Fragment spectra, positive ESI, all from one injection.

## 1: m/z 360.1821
105.0326 (88)(C7H5O+) 106.0359 (9) 149.0614 (11)(C9H9O2+) 163.0759 (100)(C10H11O2+ (C10H15NO3 lost)) 164.0780 (18) 197.0117 (4)
215.0219 (8) 335.0441 (7) 353.0617 (5)
Annotation?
Tentatively Di(propylene glycol) dibenzoate, CC(COCC(C)OC(=O)c1ccccc1)OC(=O)c1ccccc1 (C20H22O5, [M+NH4]+). Likely class: Benzene and substituted derivatives. Confidence 0.62. RT = 2.7 min.
Structure candidates for C20H22O5 [M+NH4]+, most likely first: Di(propylene glycol) dibenzoate, CC(COCC(C)OC(=O)c1ccccc1)OC(=O)c1ccccc1, p=0.62; 2-(2-benzoyloxypropoxy)propyl benzoate, CC(COC(=O)c1ccccc1)OCC(C)OC(=O)c1ccccc1, p=0.14; 2-(1-benzoyloxypropan-2-yloxy)propyl benzoate, CC(COC(=O)c1ccccc1)OC(C)COC(=O)c1ccccc1, p=0.06; 3-(3-benzoyloxypropoxy)propyl benzoate, O=C(OCCCOCCCOC(=O)c1ccccc1)c1ccccc1, p=0.04; other, p=0.14

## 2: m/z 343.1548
95.0484 (2) 105.0327 (100)(C7H5O+) 106.0362 (12) 149.0645 (4) 163.0757 (89)(C10H11O2+ (C10H12O3 lost)) 164.0793 (9)
Identity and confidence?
Tentatively Di(propylene glycol) dibenzoate, CC(COCC(C)OC(=O)c1ccccc1)OC(=O)c1ccccc1 (C20H22O5, [M+H]+). Likely class: Benzene and substituted derivatives. Confidence 0.61. RT = 2.7 min.
Structure candidates for C20H22O5 [M+H]+, most likely first: Di(propylene glycol) dibenzoate, CC(COCC(C)OC(=O)c1ccccc1)OC(=O)c1ccccc1, p=0.61; 2-(2-benzoyloxypropoxy)propyl benzoate, CC(COC(=O)c1ccccc1)OCC(C)OC(=O)c1ccccc1, p=0.11; 3-(3-benzoyloxypropoxy)propyl benzoate, O=C(OCCCOCCCOC(=O)c1ccccc1)c1ccccc1, p=0.10; 2-(1-benzoyloxypropan-2-yloxy)propyl benzoate, CC(COC(=O)c1ccccc1)OC(C)COC(=O)c1ccccc1, p=0.09; other, p=0.09

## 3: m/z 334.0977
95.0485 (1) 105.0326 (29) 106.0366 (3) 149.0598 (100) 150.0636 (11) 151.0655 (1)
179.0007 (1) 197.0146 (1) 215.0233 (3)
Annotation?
No confident match or formula. RT = 2.9 min

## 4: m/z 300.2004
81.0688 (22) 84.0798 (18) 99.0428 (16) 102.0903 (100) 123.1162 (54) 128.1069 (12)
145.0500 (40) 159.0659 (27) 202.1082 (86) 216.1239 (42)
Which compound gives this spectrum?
Reads as magnesium adduct ion (MgC12H31NO4Na+). Confidence 0.56. RT = 3.0 min

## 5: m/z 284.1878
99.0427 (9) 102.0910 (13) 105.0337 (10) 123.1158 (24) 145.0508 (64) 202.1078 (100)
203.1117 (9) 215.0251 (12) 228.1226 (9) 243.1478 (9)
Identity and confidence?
Unassigned. RT = 3.1 min

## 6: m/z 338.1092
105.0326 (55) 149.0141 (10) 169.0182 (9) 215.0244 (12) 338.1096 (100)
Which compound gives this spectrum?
Tentatively Diethylene glycol dibenzoate, O=C(OCCOCCOC(=O)c1ccccc1)c1ccccc1 (C18H18O5, [M+Na]+). The selected precursor is its M+1 isotope peak. Confidence 0.69. RT = 3.1 min

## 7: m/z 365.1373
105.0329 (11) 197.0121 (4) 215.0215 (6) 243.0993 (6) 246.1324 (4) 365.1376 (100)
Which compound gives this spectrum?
[M+Na]+ of C20H22O5; a weak lead is Di(propylene glycol) dibenzoate, CC(COCC(C)OC(=O)c1ccccc1)OC(=O)c1ccccc1 or something close to it. A better scan would help confirm this. Confidence 0.59. RT = 3.1 min.
Structure candidates for C20H22O5 [M+Na]+, most likely first: Di(propylene glycol) dibenzoate, CC(COCC(C)OC(=O)c1ccccc1)OC(=O)c1ccccc1, p=0.10; 3-(3-benzoyloxypropoxy)propyl benzoate, O=C(OCCCOCCCOC(=O)c1ccccc1)c1ccccc1, p=0.05; 2-(2-benzoyloxypropoxy)propyl benzoate, CC(COC(=O)c1ccccc1)OCC(C)OC(=O)c1ccccc1, p=0.04; [2-(benzoyloxymethyl)-2-(hydroxymethyl)butyl] benzoate, CCC(CO)(COC(=O)c1ccccc1)COC(=O)c1ccccc1, p=0.03; other, p=0.78

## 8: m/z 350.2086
84.0800 (13)(C5H10N+) 102.0913 (11)(C5H12NO+) 105.0332 (11)(C7H5O+) 123.1162 (27)(C9H15+) 143.0950 (13) 145.0500 (54)(C6H9O4+)
159.0658 (20)(C7H11O4+ (C11H17N3 lost)) 202.1082 (100)(C9H16NO4+ (C9H12N2 lost)) 203.1114 (13) 216.1231 (27)(C10H18NO4+ (C8H10N2 lost))
Best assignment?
[M+H]+ of C18H27N3O4; a weak lead is Ile-Ala-Phe, CCC(C)C(N)C(=O)NC(C)C(=O)NC(Cc1ccccc1)C(=O)O or something close to it. Likely class: Polypeptides. A better scan would help confirm this. Confidence 0.63. RT = 3.2 min.
Structure candidates for C18H27N3O4 [M+H]+, most likely first: Ile-Ala-Phe, CCC(C)C(N)C(=O)NC(C)C(=O)NC(Cc1ccccc1)C(=O)O, p=0.63; Leu-Ala-Phe, CC(C)CC(N)C(=O)NC(C)C(=O)NC(Cc1ccccc1)C(=O)O, p=0.05; other, p=0.32

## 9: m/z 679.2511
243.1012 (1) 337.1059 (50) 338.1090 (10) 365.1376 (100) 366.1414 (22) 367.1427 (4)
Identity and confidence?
Best ion formula, uncertain: C38H40NaO10+. This ion alone may not settle the call. Confidence 0.85. RT = 3.3 min

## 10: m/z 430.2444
102.0906 (6)(C5H12NO+) 115.0385 (16)(C5H7O3+ (*C(=O)CCC(=O)OC)) 123.1165 (16)(C9H15+) 159.0658 (33)(C7H11O4+ (*CCOC(=O)CCC(=O)OC)) 160.0694 (4) 176.0912 (4)
216.1237 (100)(C10H18NO4+) 217.1274 (11) 242.1393 (6)(C12H20NO4+ (C9H16O4 lost)) 430.2437 (11)(C21H36NO8+ precursor)
Which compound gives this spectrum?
[M+H]+ of C21H35NO8, probably COC(=O)CCC(=O)OCCN1C(C)(C)CC(OC(=O)CCC(=O)OC)CC1(C)C. Likely class: Carboxylic acids and derivatives. Confidence 0.78. RT = 3.4 min.
Structure candidates for C21H35NO8 [M+H]+, most likely first: COC(=O)CCC(=O)OCCN1C(C)(C)CC(OC(=O)CCC(=O)OC)CC1(C)C, p=0.78; other, p=0.22

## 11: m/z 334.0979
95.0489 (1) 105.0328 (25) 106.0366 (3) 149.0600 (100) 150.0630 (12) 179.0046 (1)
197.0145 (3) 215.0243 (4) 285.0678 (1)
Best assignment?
Unassigned. RT = 3.4 min

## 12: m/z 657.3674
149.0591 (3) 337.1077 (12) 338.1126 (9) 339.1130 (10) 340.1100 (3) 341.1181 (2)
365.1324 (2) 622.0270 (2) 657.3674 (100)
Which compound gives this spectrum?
Best ion formula, uncertain: C28H58NaO15+. This ion alone may not settle the call. RT = 3.5 min

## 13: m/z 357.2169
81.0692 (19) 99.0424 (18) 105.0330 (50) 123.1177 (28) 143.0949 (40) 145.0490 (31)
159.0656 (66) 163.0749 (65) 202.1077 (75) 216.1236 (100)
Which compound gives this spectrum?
Fragments with one fitting formula: 123.1177 C9H15+. RT = 3.5 min

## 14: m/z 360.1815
102.0907 (7)(C5H12NO+) 105.0324 (60)(C7H5O+) 106.0355 (8) 115.0372 (7) 123.1177 (8)(C9H15+) 145.0502 (10)(C6H9O4+)
163.0757 (100)(C10H11O2+ (C10H15NO3 lost)) 164.0777 (8) 202.1091 (20)(C9H16NO4+ (C11H10O lost)) 216.1248 (20)(C10H18NO4+ (C10H8O lost))
Annotation?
The ion is C20H26NO5+. A better scan would help confirm this. Confidence 0.94. RT = 3.5 min

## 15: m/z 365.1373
105.0350 (5)(C7H5O+) 149.0233 (5)(C8H5O3+) 149.0593 (7) 163.0749 (4) 215.0243 (11) 243.1012 (5)
365.1379 (100)(C20H22NaO5+ precursor)
What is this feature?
Best ion formula, uncertain: C20H22NaO5+. A better scan would help confirm this. Confidence 0.73. RT = 3.7 min

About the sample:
Acquired on: maXis
Method: C18 RP-UPLC maXis Impact positive mode
Run type: blank
Accession: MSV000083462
